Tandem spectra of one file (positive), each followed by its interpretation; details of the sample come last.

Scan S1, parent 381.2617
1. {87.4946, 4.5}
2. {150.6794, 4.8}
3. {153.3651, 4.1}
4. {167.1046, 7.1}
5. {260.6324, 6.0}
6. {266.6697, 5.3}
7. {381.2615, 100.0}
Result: Tentative composition C20H38NaO5+. This scan alone may not settle the call. Observed at 4.3 min.

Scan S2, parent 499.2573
1. {251.0968, 7.3}
2. {269.1055, 41.4} [C17H14N2Na+]
3. {287.1165, 100.0} [C17H16N2NaO+]
4. {287.1478, 6.2}
5. {288.1199, 6.8}
6. {305.1273, 80.3} [C17H18N2NaO2+]
7. {306.1306, 5.5}
8. {499.2591, 16.6} [precursor]
Result: Tentative composition C29H36N2NaO4+. This ion alone may not settle the call. Estimated probability 0.54. Observed at 4.5 min.

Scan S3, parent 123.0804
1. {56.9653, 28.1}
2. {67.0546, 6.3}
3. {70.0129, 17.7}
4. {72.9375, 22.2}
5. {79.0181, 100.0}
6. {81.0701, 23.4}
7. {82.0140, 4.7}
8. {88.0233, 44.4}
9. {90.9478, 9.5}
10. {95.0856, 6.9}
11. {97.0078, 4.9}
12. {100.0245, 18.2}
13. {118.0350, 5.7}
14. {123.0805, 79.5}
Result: Ion C8H11O+, likely [M+H]+ of C8H10O; structure open. Observed at 4.4 min.

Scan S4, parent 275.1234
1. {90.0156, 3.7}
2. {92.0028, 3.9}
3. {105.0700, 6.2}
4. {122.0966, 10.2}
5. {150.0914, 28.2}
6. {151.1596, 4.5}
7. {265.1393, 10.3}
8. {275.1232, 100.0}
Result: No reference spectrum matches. Formula: undetermined. Fragments with one fitting formula: 122.0966 C8H12N+. Observed at 4.4 min.

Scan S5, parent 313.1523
1. {249.1488, 6.8} [C15H21O3+ (CHN2Na lost)]
2. {281.1263, 100.0} [C15H18N2NaO2+ (CH4O lost)]
3. {282.1304, 10.2}
4. {299.1365, 40.9} [C15H20N2NaO3+ (CH2 lost)]
5. {300.1391, 5.3}
6. {313.1528, 19.3} [precursor]
Result: Ion C16H22N2NaO3+, likely [M+Na]+ of C16H22N2O3; structure open. Estimated probability 0.72. Observed at 4.3 min.

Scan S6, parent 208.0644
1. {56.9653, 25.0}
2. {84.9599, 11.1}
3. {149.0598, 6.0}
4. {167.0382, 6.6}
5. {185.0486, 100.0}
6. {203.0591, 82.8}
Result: Likely calcium adduct ion: CaC9H14NO2+. Estimated probability 0.76. Observed at 4.5 min.

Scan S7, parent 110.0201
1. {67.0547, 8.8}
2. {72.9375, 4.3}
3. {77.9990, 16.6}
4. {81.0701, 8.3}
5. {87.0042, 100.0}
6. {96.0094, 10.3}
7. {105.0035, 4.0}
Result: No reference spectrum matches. Formula: undetermined. Observed at 4.3 min.

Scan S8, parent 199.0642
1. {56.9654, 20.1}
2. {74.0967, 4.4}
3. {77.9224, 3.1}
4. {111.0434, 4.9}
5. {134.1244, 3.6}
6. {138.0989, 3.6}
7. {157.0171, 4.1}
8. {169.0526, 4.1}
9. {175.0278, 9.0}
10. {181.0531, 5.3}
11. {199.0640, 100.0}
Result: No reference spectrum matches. Formula: undetermined. Losses from the precursor: H2O to 181.0531, CH2O to 169.0526, C3H6 to 157.0171. Observed at 4.5 min.

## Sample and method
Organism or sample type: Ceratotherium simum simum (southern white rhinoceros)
Acquired on: Q Exactive
Preparation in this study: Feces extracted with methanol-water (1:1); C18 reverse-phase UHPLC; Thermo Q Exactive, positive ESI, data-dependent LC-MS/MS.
Sample: method: C18 reverse phase, positive ESI, Q Exactive; health: healthy; material: feces; extract: methanol-water (1:1); sex: female
Study: SD Zoo - Rhino fecal samples 2019
